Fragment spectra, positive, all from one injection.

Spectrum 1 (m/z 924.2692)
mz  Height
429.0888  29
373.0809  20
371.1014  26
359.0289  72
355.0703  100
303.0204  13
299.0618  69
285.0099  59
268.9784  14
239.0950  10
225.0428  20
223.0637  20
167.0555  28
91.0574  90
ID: Likely siloxane background ion. RT = 669 s

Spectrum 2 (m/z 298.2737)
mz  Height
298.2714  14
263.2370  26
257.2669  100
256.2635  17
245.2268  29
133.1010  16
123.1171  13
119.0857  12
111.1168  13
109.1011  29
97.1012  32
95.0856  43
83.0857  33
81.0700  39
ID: Ion formula probably C18H36NO2+. RT = 674 s.
Peak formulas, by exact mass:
298.2714: C18H36NO2+ (precursor)
263.2370: C18H31O+ (loss of H2O + NH3)
256.2635: C16H34NO+ (loss of C2H2O)
245.2268: C18H29+ (loss of 2 H2O + NH3)
133.1010: C10H13+ (loss of C8H23NO2)
123.1171: C9H15+ (loss of C9H21NO2)
119.0857: C9H11+ (loss of C9H25NO2)
111.1168: C8H15+ (loss of C10H21NO2)
109.1011: C8H13+ (loss of C10H23NO2)
97.1012: C7H13+
95.0856: C7H11+
83.0857: C6H11+
81.0700: C6H9+

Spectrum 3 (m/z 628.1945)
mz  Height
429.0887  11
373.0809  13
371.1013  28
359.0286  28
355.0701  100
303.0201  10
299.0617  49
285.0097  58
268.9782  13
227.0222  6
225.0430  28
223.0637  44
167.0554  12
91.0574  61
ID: Likely siloxane background ion. RT = 692 s

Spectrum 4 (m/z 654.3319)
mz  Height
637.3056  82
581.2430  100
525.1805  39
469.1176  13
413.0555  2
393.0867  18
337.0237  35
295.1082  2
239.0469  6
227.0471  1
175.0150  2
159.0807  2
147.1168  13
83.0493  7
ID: [M+NH4]+ of C33H50O8P2; best candidate, uncertain: CC(C)(C)c1ccc(OP2(=O)OCC3(CO2)COP(=O)(Oc2ccc(C(C)(C)C)cc2C(C)(C)C)OC3)c(C(C)(C)C)c1. RT = 663 s.
Peak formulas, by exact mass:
637.3056: C33H51O8P2+ (loss of NH3)
581.2430: C29H43O8P2+ (loss of C4H11N)
525.1805: C25H35O8P2+ (loss of C8H19N)
469.1176: C21H27O8P2+ (loss of C12H27N)
393.0867: C15H23O8P2+
337.0237: C11H15O8P2+
239.0469: C11H12O4P+
147.1168: C11H15+
83.0493: C5H7O+
Structure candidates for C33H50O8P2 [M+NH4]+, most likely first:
CC(C)(C)c1ccc(OP2(=O)OCC3(CO2)COP(=O)(Oc2ccc(C(C)(C)C)cc2C(C)(C)C)OC3)c(C(C)(C)C)c1: 66%
other: 34%

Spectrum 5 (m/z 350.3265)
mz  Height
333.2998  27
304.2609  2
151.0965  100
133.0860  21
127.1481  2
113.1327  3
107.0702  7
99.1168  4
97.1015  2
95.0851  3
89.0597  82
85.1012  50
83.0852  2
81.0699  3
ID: [M+NH4]+ of C19H40O4; a weak lead is 2-[2-(2-tridecoxyethoxy)ethoxy]ethanol, CCCCCCCCCCCCCOCCOCCOCCO or something close to it. Class: Organooxygen compounds. RT = 654 s.
Peak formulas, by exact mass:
333.2998: C19H41O4+ (loss of NH3)
151.0965: C6H15O4+ (loss of C13H29N)
107.0702: C4H11O3+
99.1168: C7H15+
85.1012: C6H13+
Structure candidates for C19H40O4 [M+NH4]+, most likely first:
2-[2-(2-tridecoxyethoxy)ethoxy]ethanol, CCCCCCCCCCCCCOCCOCCOCCO: 57%
other: 43%

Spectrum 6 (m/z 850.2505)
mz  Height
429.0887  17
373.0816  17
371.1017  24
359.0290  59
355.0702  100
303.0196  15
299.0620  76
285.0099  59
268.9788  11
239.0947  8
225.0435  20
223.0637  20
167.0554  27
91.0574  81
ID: Likely siloxane background ion. RT = 693 s

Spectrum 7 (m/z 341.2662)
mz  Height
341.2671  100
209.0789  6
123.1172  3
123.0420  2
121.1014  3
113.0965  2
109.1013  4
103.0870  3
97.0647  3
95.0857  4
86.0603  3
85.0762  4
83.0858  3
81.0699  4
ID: Ion C18H38NaO4+, likely [M+Na]+ of C18H38O4; structure open. Class: Organooxygen compounds. This ion alone may not settle the call. RT = 657 s.
Peak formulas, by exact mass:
341.2671: C18H38NaO4+ (precursor)
123.1172: C9H15+
121.1014: C9H13+
113.0965: C7H13O+
109.1013: C8H13+
97.0647: C6H9O+
95.0857: C7H11+
83.0858: C6H11+
81.0699: C6H9+

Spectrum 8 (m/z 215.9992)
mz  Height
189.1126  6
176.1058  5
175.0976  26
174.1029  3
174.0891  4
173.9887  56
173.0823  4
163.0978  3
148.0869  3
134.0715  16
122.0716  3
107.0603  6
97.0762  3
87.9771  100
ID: Losses from the precursor: C2H2O to 173.9887. No formula scored well. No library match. RT = 715 s

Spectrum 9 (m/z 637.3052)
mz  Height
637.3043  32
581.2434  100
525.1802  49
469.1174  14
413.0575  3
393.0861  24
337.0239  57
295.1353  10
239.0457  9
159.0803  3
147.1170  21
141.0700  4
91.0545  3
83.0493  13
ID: [M+H]+ of C33H50O8P2; best candidate, uncertain: CC(C)(C)c1ccc(OP2(=O)OCC3(CO2)COP(=O)(Oc2ccc(C(C)(C)C)cc2C(C)(C)C)OC3)c(C(C)(C)C)c1. Class: Organic phosphoric acids and derivatives. RT = 663 s.
Peak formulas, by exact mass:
637.3043: C33H51O8P2+ (precursor)
581.2434: C29H43O8P2+ (loss of C4H8)
525.1802: C25H35O8P2+ (loss of C8H16)
469.1174: C21H27O8P2+ (loss of C12H24)
393.0861: C15H23O8P2+
337.0239: C11H15O8P2+
147.1170: C11H15+
141.0700: C11H9+
83.0493: C5H7O+
Structure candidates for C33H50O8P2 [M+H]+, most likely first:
CC(C)(C)c1ccc(OP2(=O)OCC3(CO2)COP(=O)(Oc2ccc(C(C)(C)C)cc2C(C)(C)C)OC3)c(C(C)(C)C)c1: 64%
other: 36%

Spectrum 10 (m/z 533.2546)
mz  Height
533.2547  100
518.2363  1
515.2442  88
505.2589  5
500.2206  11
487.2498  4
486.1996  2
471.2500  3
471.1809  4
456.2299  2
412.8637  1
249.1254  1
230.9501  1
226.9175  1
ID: Ion C33H33N4O3+, likely [M+H]+ of C33H32N4O3; structure open. Class: Tetrapyrroles and derivatives. RT = 685 s.
Peak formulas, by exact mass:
533.2547: C33H33N4O3+ (precursor)
515.2442: C33H31N4O2+ (loss of H2O)
505.2589: C32H33N4O2+ (loss of CO)
500.2206: C32H28N4O2+•
487.2498: C32H31N4O+ (loss of CH2O2)
471.1809: C30H23N4O2+ (loss of C3H10O)

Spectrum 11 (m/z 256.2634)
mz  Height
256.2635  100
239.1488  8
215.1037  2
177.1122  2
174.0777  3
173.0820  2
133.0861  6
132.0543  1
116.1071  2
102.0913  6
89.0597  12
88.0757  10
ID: Ion formula C16H34NO+; adduct and structure open. This scan alone may not settle the call. RT = 682 s

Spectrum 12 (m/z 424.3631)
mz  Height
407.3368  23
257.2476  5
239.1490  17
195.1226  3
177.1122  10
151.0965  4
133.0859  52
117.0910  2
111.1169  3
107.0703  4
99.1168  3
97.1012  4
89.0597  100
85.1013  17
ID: [M+NH4]+ of C22H46O6; probably Laureth-5, CCCCCCCCCCCCOCCOCCOCCOCCOCCO or a near isomer. Class: Organooxygen compounds. RT = 654 s.
Peak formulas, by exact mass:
407.3368: C22H47O6+ (loss of NH3)
239.1490: C10H23O6+ (loss of C12H27N)
151.0965: C6H15O4+
107.0703: C4H11O3+
85.1013: C6H13+
Structure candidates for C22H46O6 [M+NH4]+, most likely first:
Laureth-5, CCCCCCCCCCCCOCCOCCOCCOCCOCCO: 82%
other: 18%

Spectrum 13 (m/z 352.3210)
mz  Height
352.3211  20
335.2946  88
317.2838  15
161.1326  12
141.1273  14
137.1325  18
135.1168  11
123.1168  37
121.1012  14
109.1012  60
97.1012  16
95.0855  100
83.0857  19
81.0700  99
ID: A weak lead: FA 22:3, C22H38O2, [M+NH4]+. RT = 661 s.
Peak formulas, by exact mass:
352.3211: C22H42NO2+ (precursor)
335.2946: C22H39O2+ (loss of NH3)
317.2838: C22H37O+ (loss of H2O + NH3)
161.1326: C12H17+ (loss of C10H25NO2)
141.1273: C9H17O+
137.1325: C10H17+
135.1168: C10H15+
123.1168: C9H15+
121.1012: C9H13+
109.1012: C8H13+
97.1012: C7H13+
95.0855: C7H11+
83.0857: C6H11+
81.0700: C6H9+

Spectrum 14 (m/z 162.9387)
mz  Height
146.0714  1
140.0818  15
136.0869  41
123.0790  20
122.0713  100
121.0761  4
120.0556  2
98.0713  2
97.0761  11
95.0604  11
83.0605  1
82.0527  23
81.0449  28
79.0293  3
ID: No formula scored well. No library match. RT = 706 s

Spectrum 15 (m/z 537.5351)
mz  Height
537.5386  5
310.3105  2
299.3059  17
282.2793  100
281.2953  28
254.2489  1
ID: [M+H]+ of C34H68N2O2; probably N-[2-(hexadecanoylamino)ethyl]hexadecanamide, CCCCCCCCCCCCCCCC(=O)NCCNC(=O)CCCCCCCCCCCCCCC or a near isomer. Class: Fatty Acyls. RT = 686 s.
Peak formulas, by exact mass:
537.5386: C34H69N2O2+ (precursor)
299.3059: C18H39N2O+
282.2793: C18H36NO+
281.2953: C18H37N2+
Structure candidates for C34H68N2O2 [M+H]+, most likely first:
N-[2-(hexadecanoylamino)ethyl]hexadecanamide, CCCCCCCCCCCCCCCC(=O)NCCNC(=O)CCCCCCCCCCCCCCC: 73%
2-hexyl-N-[2-(2-hexyldecanoylamino)ethyl]decanamide, CCCCCCCCC(CCCCCC)C(=O)NCCNC(=O)C(CCCCCC)CCCCCCCC: 4%
other: 23%

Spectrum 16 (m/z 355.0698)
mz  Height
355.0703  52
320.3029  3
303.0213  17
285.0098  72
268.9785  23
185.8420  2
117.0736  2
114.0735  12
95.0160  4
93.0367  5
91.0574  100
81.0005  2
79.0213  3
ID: Likely siloxane background ion. RT = 671 s

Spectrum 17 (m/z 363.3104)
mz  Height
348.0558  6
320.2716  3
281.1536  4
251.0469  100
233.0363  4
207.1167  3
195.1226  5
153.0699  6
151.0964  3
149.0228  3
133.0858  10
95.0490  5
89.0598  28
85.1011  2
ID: Ion formula C20H43O5+; adduct and structure open. This scan alone may not settle the call. RT = 657 s

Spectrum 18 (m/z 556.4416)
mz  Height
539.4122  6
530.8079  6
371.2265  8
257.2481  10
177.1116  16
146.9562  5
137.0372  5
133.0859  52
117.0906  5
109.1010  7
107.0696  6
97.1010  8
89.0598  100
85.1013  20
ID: [M+NH4]+ of C28H58O9; a weak lead is Octaethylene glycol monododecyl ether, CCCCCCCCCCCCOCCOCCOCCOCCOCCOCCOCCOCCO or something close to it. RT = 654 s.
Peak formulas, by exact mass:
257.2481: C16H33O2+
177.1116: C8H17O4+
133.0859: C6H13O3+
117.0906: C6H13O2+
109.1010: C8H13+
107.0696: C4H11O3+
97.1010: C7H13+
89.0598: C4H9O2+
85.1013: C6H13+
Structure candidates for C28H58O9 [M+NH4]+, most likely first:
Octaethylene glycol monododecyl ether, CCCCCCCCCCCCOCCOCCOCCOCCOCCOCCOCCOCCO: 57%
other: 43%

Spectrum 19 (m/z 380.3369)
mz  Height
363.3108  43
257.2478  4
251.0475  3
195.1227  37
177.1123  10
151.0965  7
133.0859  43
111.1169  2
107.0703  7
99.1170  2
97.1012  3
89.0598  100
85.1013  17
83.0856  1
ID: [M+NH4]+ of C20H42O5; probably 3,6,9,12-Tetraoxatetracosan-1-ol, CCCCCCCCCCCCOCCOCCOCCOCCO or a near isomer. Class: Organooxygen compounds. RT = 656 s.
Peak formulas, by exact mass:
363.3108: C20H43O5+ (loss of NH3)
195.1227: C8H19O5+ (loss of C12H27N)
151.0965: C6H15O4+
107.0703: C4H11O3+
85.1013: C6H13+
Structure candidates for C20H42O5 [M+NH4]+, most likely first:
3,6,9,12-Tetraoxatetracosan-1-ol, CCCCCCCCCCCCOCCOCCOCCOCCO: 83%
2-[2-[2-[2-(3-methylundecoxy)ethoxy]ethoxy]ethoxy]ethanol, CCCCCCCCC(C)CCOCCOCCOCCOCCO: 6%
other: 11%

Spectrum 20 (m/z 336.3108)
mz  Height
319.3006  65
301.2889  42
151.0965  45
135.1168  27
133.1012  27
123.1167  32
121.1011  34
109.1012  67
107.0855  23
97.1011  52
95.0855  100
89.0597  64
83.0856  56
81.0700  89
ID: [M+NH4]+ of C18H38O4; a weak lead is Triethylene Glycol Monododecyl Ether, CCCCCCCCCCCCOCCOCCOCCO or something close to it. Class: Organooxygen compounds. This scan alone may not settle the call. RT = 656 s.
Peak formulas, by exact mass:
151.0965: C6H15O4+ (loss of C12H27N)
135.1168: C10H15+
133.1012: C10H13+
123.1167: C9H15+
121.1011: C9H13+
109.1012: C8H13+
107.0855: C8H11+
97.1011: C7H13+
95.0855: C7H11+
83.0856: C6H11+
81.0700: C6H9+
Structure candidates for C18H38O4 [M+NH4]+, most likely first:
Triethylene Glycol Monododecyl Ether, CCCCCCCCCCCCOCCOCCOCCO: 67%
2-[2-[2-(10-methylundecoxy)ethoxy]ethoxy]ethanol, CC(C)CCCCCCCCCOCCOCCOCCO: 5%
2-[2-[2-(3-methylundecoxy)ethoxy]ethoxy]ethanol, CCCCCCCCC(C)CCOCCOCCOCCO: 4%
2-[2-[2-(9-methylundecoxy)ethoxy]ethoxy]ethanol, CCC(C)CCCCCCCCOCCOCCOCCO: 4%
2-[2-[2-(5-methylundecoxy)ethoxy]ethoxy]ethanol, CCCCCCC(C)CCCCOCCOCCOCCO: 3%
other: 17%

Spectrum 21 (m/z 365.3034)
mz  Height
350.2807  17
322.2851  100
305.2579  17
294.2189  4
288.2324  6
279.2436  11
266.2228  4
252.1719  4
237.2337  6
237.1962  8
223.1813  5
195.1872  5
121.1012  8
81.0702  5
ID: By mass alone: 121.1012 C9H13+, 81.0702 C6H9+. No formula scored well. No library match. RT = 675 s

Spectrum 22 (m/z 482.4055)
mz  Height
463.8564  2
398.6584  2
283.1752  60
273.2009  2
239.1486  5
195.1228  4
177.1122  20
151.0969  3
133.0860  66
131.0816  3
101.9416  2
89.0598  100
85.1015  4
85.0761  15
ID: Ion C25H56NO7+, likely [M+NH4]+ of C25H52O7; structure open. Class: Organooxygen compounds. RT = 664 s.
Peak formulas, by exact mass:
283.1752: C12H27O7+ (loss of C13H29N)
239.1486: C10H23O6+
195.1228: C8H19O5+
Structure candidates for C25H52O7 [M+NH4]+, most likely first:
CCCCCCCCCCCCCOCCOCCOCCOCCOCCOCCO: 27%
CCCCCCCCCCCC(C)OCCOCCOCCOCCOCCOCCO (in silico): 8%
other: 65%

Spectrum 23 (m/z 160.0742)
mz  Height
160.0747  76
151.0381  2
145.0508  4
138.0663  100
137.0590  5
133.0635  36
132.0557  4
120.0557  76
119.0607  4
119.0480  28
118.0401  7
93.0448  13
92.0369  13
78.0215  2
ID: Losses from the precursor: HCN to 133.0635. By mass alone: 120.0557 C6H6N3+, 118.0401 C6H4N3+, 93.0448 C5H5N2+. No formula scored well. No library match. RT = 705 s

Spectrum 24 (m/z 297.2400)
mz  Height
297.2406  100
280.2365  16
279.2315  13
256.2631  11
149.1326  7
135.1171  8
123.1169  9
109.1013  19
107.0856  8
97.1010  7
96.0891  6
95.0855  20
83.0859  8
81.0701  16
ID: [M+Na]+ of C16H34O3; a weak lead is 2-(2-dodecoxyethoxy)ethanol, CCCCCCCCCCCCOCCOCCO or something close to it. This ion alone may not settle the call. RT = 658 s.
Peak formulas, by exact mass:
297.2406: C16H34NaO3+ (precursor)
149.1326: C11H17+ (loss of C5H17NaO3)
135.1171: C10H15+ (loss of C6H19NaO3)
123.1169: C9H15+ (loss of C7H19NaO3)
109.1013: C8H13+ (loss of C8H21NaO3)
107.0856: C8H11+ (loss of C8H23NaO3)
97.1010: C7H13+
95.0855: C7H11+
83.0859: C6H11+
81.0701: C6H9+

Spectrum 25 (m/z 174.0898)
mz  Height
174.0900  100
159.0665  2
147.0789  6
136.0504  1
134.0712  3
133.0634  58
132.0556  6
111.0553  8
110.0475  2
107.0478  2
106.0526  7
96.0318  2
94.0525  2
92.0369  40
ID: Losses from the precursor: HCN to 147.0789. By mass alone: 134.0712 C7H8N3+, 132.0556 C7H6N3+. No formula scored well. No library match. RT = 705 s

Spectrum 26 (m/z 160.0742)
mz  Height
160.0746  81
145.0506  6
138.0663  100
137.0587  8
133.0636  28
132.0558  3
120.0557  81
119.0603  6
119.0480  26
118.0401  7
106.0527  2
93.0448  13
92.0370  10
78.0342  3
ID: Losses from the precursor: HCN to 133.0636. By mass alone: 145.0506 C7H5N4+, 120.0557 C6H6N3+, 119.0603 C7H7N2+, 118.0401 C6H4N3+, 93.0448 C5H5N2+. No formula scored well. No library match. RT = 679 s

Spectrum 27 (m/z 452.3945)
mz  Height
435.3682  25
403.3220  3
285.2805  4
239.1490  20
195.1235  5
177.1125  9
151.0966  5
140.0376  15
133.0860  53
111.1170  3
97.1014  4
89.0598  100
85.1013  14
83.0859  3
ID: [M+NH4]+ of C24H50O6; a weak lead is CCCCCCCCCCCCCCOCCOCCOCCOCCOCCO or something close to it. Class: Organooxygen compounds. RT = 682 s.
Peak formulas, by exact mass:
435.3682: C24H51O6+ (loss of NH3)
239.1490: C10H23O6+
195.1235: C8H19O5+
151.0966: C6H15O4+
85.1013: C6H13+
Structure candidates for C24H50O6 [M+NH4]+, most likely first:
CCCCCCCCCCCCCCOCCOCCOCCOCCOCCO: 54%
other: 46%

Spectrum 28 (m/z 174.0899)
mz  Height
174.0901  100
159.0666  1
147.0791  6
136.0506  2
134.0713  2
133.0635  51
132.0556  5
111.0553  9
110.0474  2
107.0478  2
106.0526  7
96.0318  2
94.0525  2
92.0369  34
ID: Losses from the precursor: HCN to 147.0791. By mass alone: 132.0556 C7H6N3+. No formula scored well. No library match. RT = 672 s

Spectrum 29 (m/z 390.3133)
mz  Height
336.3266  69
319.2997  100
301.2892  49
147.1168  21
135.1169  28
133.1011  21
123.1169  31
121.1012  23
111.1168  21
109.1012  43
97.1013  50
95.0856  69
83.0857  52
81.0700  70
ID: By mass alone: 147.1168 C11H15+, 135.1169 C10H15+, 133.1011 C10H13+, 123.1169 C9H15+, 121.1012 C9H13+, 111.1168 C8H15+, 109.1012 C8H13+, 97.1013 C7H13+, 95.0856 C7H11+, 83.0857 C6H11+, 81.0700 C6H9+. Tentative formulas, best first: C21H45NO3P+ (93% of fragment height). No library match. RT = 667 s

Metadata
Source given for the study: environmental samples
Instrument: Q Exactive
Material: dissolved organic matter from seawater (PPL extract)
Extract: solid phase extraction (PPL), methanol
Method: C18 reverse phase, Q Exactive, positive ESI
Project: Lab ETNP 2017 and 2018
MassIVE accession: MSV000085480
